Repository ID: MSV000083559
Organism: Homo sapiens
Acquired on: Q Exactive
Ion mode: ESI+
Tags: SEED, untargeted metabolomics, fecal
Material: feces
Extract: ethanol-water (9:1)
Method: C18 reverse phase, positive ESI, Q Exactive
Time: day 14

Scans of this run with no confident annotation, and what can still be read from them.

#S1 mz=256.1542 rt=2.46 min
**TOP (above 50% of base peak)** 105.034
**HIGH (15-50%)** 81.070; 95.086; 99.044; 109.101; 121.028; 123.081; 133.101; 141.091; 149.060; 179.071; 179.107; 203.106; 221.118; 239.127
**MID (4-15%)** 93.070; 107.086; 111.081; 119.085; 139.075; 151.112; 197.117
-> Fragments: 141.091 C8H13O2+, 121.028 C7H5O2+, 105.034 C7H5O+. Ion C13H22NO4+, likely [M+NH4]+ of C13H18O4; structure open.

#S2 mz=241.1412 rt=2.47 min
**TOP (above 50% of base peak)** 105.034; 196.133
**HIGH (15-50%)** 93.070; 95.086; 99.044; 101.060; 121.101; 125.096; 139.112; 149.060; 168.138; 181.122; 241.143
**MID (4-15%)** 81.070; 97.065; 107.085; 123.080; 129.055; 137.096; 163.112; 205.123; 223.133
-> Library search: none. No formula scored well.

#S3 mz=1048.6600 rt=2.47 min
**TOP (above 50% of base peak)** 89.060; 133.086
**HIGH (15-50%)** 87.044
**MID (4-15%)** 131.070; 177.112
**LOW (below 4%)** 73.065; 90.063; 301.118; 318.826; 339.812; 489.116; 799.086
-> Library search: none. No formula scored well. Small ions: 89.060 C4H9O2+, 87.044 C4H7O2+.

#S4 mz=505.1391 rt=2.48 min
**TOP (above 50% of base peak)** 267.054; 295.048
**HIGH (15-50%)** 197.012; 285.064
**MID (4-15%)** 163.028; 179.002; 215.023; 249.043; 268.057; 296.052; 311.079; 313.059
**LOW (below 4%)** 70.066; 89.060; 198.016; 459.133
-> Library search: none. Tentative formulas, best first: C22H25N4O8S+ (100% of fragment height).

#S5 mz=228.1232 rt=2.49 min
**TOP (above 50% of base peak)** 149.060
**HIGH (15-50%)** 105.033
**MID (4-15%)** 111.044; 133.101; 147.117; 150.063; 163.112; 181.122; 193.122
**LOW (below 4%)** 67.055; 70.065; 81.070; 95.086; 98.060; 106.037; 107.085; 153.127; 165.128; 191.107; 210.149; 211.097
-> [M+NH4]+ of C11H14O4, probably 2-(2-Hydroxyethoxy)ethyl benzoate, O=C(OCCOCCO)c1ccccc1. Likely class: Benzene and substituted derivatives.
Possible structures for C11H14O4 [M+NH4]+ (probability): 2-(2-Hydroxyethoxy)ethyl benzoate, O=C(OCCOCCO)c1ccccc1, p=0.79 | none of these, p=0.21

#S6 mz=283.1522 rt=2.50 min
**TOP (above 50% of base peak)** 99.044; 135.117; 163.112; 223.133; 227.128; 265.143; 283.152
**HIGH (15-50%)** 81.070; 89.060; 93.070; 95.086; 101.060; 107.086; 119.086; 137.096; 145.101; 173.096; 191.106; 205.122; 231.138; 247.133; 249.149
-> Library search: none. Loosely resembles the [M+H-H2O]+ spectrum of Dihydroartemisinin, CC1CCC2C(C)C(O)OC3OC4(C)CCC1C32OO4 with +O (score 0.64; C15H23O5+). No formula scored well. Small ions: 145.101 C11H13+, 135.117 C10H15+, 107.086 C8H11+, 95.086 C7H11+, 93.070 C7H9+.

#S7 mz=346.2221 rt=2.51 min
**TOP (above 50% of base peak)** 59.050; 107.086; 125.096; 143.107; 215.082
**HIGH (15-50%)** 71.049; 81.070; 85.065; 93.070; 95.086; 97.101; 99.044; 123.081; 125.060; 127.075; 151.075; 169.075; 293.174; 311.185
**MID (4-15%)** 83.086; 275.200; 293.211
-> Ion C17H32NO6+, likely [M+NH4]+ of C17H28O6; structure open.

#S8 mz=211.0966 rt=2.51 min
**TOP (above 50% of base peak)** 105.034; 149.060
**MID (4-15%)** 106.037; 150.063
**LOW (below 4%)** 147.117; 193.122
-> Tentatively 2-(2-Hydroxyethoxy)ethyl benzoate, O=C(OCCOCCO)c1ccccc1 or a related isomer (C11H14O4, [M+H]+). Likely class: Benzene and substituted derivatives.
Possible structures for C11H14O4 [M+H]+ (probability): 2-(2-Hydroxyethoxy)ethyl benzoate, O=C(OCCOCCO)c1ccccc1, p=0.44 | none of these, p=0.56

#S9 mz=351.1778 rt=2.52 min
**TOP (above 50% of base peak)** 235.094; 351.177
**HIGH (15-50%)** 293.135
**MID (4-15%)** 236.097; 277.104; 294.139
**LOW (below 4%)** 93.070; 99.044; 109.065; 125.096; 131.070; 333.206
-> Assigned ions: 293.135 C14H22NaO5+, 277.104 C13H18NaO5+, 235.094 C11H16NaO4+. Ion C17H28NaO6+, likely [M+Na]+ of C17H28O6; structure open.

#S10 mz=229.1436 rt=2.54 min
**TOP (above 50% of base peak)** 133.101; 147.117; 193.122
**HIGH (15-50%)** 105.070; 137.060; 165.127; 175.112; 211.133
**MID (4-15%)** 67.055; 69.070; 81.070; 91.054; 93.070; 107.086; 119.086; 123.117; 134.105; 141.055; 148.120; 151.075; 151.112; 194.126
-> Likely the lipid FA 12:2;O2 (C12H20O4, [M+H]+).

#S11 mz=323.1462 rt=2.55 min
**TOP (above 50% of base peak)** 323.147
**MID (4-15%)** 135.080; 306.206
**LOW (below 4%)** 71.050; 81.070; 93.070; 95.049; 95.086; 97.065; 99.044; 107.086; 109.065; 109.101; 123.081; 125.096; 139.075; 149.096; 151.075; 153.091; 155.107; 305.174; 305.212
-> Ion formula C15H24NaO6+; adduct and structure open. Another ion of the same compound would help confirm this.

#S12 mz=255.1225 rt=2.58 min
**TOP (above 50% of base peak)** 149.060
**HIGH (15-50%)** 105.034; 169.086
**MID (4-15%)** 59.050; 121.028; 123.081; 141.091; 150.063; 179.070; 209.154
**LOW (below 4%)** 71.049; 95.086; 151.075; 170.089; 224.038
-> Fragment formulas: 169.086 C9H13O3+, 149.060 C9H9O2+, 105.034 C7H5O+. Tentatively 2-[2-(2-hydroxyethoxy)ethoxy]ethyl benzoate, O=C(OCCOCCOCCO)c1ccccc1 (C13H18O5, [M+H]+). Likely class: Benzene and substituted derivatives.
Possible structures for C13H18O5 [M+H]+ (probability): 2-[2-(2-hydroxyethoxy)ethoxy]ethyl benzoate, O=C(OCCOCCOCCO)c1ccccc1, p=0.61 | none of these, p=0.39

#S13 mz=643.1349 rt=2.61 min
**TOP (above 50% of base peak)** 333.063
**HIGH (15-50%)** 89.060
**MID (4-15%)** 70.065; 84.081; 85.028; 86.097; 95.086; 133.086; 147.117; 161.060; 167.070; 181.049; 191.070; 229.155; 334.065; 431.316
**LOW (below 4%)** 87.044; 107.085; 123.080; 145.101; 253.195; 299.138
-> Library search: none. No formula scored well. Small ions: 89.060 C4H9O2+, 86.097 C5H12N+, 70.065 C4H8N+.

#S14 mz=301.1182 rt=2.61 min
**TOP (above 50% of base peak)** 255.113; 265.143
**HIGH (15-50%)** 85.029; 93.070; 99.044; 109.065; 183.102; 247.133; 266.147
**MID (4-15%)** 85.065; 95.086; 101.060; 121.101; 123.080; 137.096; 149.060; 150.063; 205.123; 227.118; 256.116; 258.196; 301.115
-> Peaks explained: 255.113 C15H15N2O2+, 99.044 C5H7O2+, 85.029 C4H5O2+. Best ion formula, uncertain: C16H17N2O4+.

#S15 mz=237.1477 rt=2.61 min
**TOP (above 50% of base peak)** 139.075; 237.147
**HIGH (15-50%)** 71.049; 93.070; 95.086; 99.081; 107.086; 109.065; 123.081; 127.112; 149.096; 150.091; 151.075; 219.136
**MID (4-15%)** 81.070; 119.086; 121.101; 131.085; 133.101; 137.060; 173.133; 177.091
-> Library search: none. No formula scored well. Losses from the precursor: CH2O2 + H2O to 173.133. Small ions: 121.101 C9H13+, 107.086 C8H11+, 95.086 C7H11+, 93.070 C7H9+, 71.049 C4H7O+.

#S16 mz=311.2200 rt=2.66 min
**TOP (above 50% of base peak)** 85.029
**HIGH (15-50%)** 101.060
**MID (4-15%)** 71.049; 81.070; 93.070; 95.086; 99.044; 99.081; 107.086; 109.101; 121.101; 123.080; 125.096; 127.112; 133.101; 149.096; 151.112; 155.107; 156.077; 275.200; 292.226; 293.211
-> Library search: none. Tentative formulas, best first: C18H31O4+ (96% of fragment height). Assuming C18H31O4+: fragment formulas: 275.200 C18H27O2+, 107.086 C8H11+, 101.060 C5H9O2+, 85.029 C4H5O2+. Losses from the precursor: 2 H2O to 275.200.

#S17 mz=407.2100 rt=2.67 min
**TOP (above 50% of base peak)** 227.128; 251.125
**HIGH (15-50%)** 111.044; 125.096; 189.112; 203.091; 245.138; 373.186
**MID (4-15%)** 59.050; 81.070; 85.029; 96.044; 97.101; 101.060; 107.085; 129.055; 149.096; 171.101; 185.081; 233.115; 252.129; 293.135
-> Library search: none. No formula scored well. Small ions: 107.085 C8H11+, 97.101 C7H13+, 85.029 C4H5O2+, 81.070 C6H9+, 59.050 C3H7O+.

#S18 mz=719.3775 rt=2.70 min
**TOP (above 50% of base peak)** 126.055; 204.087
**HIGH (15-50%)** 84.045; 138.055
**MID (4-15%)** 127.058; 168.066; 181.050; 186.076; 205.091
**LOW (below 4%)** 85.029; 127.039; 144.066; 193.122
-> Best ion formula, uncertain: C34H59N2O12S+.

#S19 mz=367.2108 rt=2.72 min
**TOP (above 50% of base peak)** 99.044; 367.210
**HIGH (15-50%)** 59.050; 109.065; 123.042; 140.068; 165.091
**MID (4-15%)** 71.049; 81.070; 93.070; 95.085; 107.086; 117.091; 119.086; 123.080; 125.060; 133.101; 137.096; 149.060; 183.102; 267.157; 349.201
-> Best ion formula, uncertain: C20H31O6+. A better scan would help confirm this.

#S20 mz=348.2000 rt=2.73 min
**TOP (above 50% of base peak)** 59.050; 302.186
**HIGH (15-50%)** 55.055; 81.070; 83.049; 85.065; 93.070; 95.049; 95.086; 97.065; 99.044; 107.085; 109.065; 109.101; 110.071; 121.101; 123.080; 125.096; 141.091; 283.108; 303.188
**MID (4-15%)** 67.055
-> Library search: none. No formula scored well. Small ions: 107.085 C8H11+, 95.086 C7H11+, 81.070 C6H9+, 59.050 C3H7O+, 55.055 C4H7+.

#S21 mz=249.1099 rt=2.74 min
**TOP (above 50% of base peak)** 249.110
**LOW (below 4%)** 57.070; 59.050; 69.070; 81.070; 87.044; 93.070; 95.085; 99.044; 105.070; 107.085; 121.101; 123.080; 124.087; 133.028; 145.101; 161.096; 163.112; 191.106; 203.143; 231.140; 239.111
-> Best ion formula, uncertain: C12H18NaO4+.

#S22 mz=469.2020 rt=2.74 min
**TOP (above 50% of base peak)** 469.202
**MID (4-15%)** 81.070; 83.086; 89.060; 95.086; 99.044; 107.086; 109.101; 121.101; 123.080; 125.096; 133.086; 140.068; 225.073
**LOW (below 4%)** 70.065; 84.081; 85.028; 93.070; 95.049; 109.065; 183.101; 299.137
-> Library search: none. No formula scored well. Small ions: 109.101 C8H13+, 107.086 C8H11+, 95.086 C7H11+, 89.060 C4H9O2+, 81.070 C6H9+.
